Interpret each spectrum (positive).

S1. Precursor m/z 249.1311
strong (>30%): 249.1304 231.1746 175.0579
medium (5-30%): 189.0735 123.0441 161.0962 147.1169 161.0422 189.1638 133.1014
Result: The ion is C15H21OS+. Eluted at 9.3 min.
Peaks: 133.1014 C10H13+; 147.1169 C11H15+; 161.0422 C10H9S+ (C5H12O lost); 161.0962 C11H13O+ (C4H8S lost); 175.0579 C11H11S+ (C4H10O lost); 189.0735 C12H13S+ (C3H8O lost); 189.1638 C14H21+ (COS lost); 249.1304 precursor

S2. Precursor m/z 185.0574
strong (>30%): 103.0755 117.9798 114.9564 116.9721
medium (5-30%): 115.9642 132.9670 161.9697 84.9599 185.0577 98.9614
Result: Ion formula probably C10H10NaO2+. Another ion of the same compound would help confirm this. Much of the strong signal is not assigned to this ion. Eluted at 9.5 min.

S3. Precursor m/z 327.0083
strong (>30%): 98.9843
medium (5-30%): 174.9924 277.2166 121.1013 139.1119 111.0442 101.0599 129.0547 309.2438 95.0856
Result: Ion C9H19Cl3O4P+, likely [M+H]+ of C9H18Cl3O4P; structure open. Class: Organic phosphoric acids and derivatives. Eluted at 9.7 min.
Peaks: 95.0856 C7H11+; 121.1013 C9H13+; 139.1119 C9H15O+

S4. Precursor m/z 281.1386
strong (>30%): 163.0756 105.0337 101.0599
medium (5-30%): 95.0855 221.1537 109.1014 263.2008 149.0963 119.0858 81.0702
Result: Ion C15H21O5+, likely [M+H]+ of C15H20O5; structure open. This scan alone may not settle the call. Eluted at 9.7 min.
Peaks: 81.0702 C6H9+; 95.0855 C7H11+; 101.0599 C5H9O2+; 105.0337 C7H5O+; 109.1014 C8H13+; 119.0858 C9H11+; 149.0963 C10H13O+; 163.0756 C10H11O2+

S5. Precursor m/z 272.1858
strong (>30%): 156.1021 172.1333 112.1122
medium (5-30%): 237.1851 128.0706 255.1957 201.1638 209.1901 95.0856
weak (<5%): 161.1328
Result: Ion C14H26NO4+, likely [M+H]+ of C14H25NO4; structure open. Eluted at 9.7 min.
Peaks: 95.0856 C7H11+; 112.1122 C7H14N+; 128.0706 C6H10NO2+; 156.1021 C8H14NO2+; 161.1328 C12H17+; 172.1333 C9H18NO2+

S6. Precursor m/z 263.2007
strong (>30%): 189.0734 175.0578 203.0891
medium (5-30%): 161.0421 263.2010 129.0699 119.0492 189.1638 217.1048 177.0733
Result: Ion formula probably C17H27O2+. Eluted at 9.8 min.

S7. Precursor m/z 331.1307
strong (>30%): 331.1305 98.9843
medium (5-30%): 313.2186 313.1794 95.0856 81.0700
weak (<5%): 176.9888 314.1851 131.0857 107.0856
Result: Ranked ion formulas (unconfirmed): C15H24O6P+ (score 0.40, explains 75%). Fragments with one fitting formula: 131.0857 C10H11+, 107.0856 C8H11+, 95.0856 C7H11+, 81.0700 C6H9+. Eluted at 9.8 min.

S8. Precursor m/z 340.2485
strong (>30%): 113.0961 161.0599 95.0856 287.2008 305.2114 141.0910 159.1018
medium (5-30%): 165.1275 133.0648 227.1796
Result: Ion C19H34NO4+, likely [M+NH4]+ of C19H30O4; structure open. Eluted at 9.9 min.
Peaks: 95.0856 C7H11+; 113.0961 C7H13O+; 133.0648 C9H9O+; 141.0910 C8H13O2+; 159.1018 C8H15O3+; 161.0599 C10H9O2+; 165.1275 C11H17O+; 227.1796 C17H23+; 287.2008 C19H27O2+ (2 H2O + NH3 lost); 305.2114 C19H29O3+ (H2O + NH3 lost)

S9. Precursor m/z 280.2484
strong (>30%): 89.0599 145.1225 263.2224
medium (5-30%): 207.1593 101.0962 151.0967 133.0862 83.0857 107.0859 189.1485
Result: [M+NH4]+ of C14H30O4, probably 1-[2-[2-(2-butoxyethoxy)ethoxy]ethoxy]butane, CCCCOCCOCCOCCOCCCC. Class: Organooxygen compounds. Eluted at 9.9 min.
Peaks: 83.0857 C6H11+; 101.0962 C6H13O+ from *CCOCCCC; 107.0859 C8H11+; 145.1225 C8H17O2+ from *CCOCCOCCCC; 151.0967 C6H15O4+; 207.1593 C10H23O4+ from *OCCOCCOCCOCCCC; 263.2224 C14H31O4+ (NH3 lost)
Chance of each structure for C14H30O4 [M+NH4]+: 0.71 1-[2-[2-(2-butoxyethoxy)ethoxy]ethoxy]butane, CCCCOCCOCCOCCOCCCC; 0.04 CC(C)COCCOCCOCCOCC(C)C; 0.25 something else

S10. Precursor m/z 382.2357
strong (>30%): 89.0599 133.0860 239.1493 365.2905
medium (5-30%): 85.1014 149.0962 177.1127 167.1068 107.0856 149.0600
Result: Ranked ion formulas (unconfirmed): C17H37NO6P+ (score 0.11, explains 88%). Fragments with one fitting formula: 167.1068 C10H15O2+, 149.0962 C10H13O+, 133.0860 C6H13O3+, 107.0856 C8H11+, 89.0599 C4H9O2+, 85.1014 C6H13+. Possible markers: 133.0860 (polyethylene glycol unit), 89.0599 (polyethylene glycol unit). Eluted at 10.1 min.

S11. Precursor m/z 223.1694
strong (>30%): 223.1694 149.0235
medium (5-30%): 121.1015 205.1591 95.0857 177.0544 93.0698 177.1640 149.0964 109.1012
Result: Ion C14H23O2+, likely [M+H]+ of C14H22O2; structure open. Eluted at 10.2 min.
Peaks: 93.0698 C7H9+; 95.0857 C7H11+; 109.1012 C8H13+; 121.1015 C9H13+; 149.0964 C10H13O+ (C4H10O lost); 177.1640 C13H21+ (CH2O2 lost); 205.1591 C14H21O+ (H2O lost); 223.1694 precursor

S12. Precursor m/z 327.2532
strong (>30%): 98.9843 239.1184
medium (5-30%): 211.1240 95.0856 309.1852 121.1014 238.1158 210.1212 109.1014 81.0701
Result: The ion is C19H35O4+. This scan alone may not settle the call. Much of the strong signal is not assigned to this ion. Eluted at 10.2 min.

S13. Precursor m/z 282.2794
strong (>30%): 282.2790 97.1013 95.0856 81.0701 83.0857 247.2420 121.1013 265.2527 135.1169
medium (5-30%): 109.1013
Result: A weak lead: FA 18:1 amide, C18H35NO, [M+H]+. Eluted at 10.3 min.
Peaks: 81.0701 C6H9+; 83.0857 C6H11+; 95.0856 C7H11+; 97.1013 C7H13+; 109.1013 C8H13+; 121.1013 C9H13+; 135.1169 C10H15+; 247.2420 C18H31+ (H2O + NH3 lost); 265.2527 C18H33O+ (NH3 lost); 282.2790 precursor

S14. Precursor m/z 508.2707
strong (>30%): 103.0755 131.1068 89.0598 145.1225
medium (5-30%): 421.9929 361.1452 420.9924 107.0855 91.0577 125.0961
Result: Ranked ion formulas (unconfirmed): C25H43NNaO6S+ (score 0.15, explains 81%). Fragments with one fitting formula: 145.1225 C8H17O2+, 131.1068 C7H15O2+, 125.0961 C8H13O+, 107.0855 C8H11+, 103.0755 C5H11O2+, 89.0598 C4H9O2+. Possible markers: 89.0598 (polyethylene glycol unit). Eluted at 10.3 min.

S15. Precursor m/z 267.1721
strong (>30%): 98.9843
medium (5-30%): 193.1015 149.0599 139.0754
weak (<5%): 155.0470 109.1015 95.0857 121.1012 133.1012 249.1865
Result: [M+H]+ of C12H27O4P, probably Tributyl phosphate, CCCCOP(=O)(OCCCC)OCCCC. Class: Organic phosphoric acids and derivatives. Eluted at 10.3 min.
Peaks: 98.9843 H4O4P+
Chance of each structure for C12H27O4P [M+H]+: 0.77 Tributyl phosphate, CCCCOP(=O)(OCCCC)OCCCC; 0.04 Triisobutyl phosphate, CC(C)COP(=O)(OCC(C)C)OCC(C)C; 0.19 something else

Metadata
Source given for the study: environmental samples
Acquired on: Q Exactive
Run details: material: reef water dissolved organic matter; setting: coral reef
Study: Moorea2021 Diel PearlJam Recharge
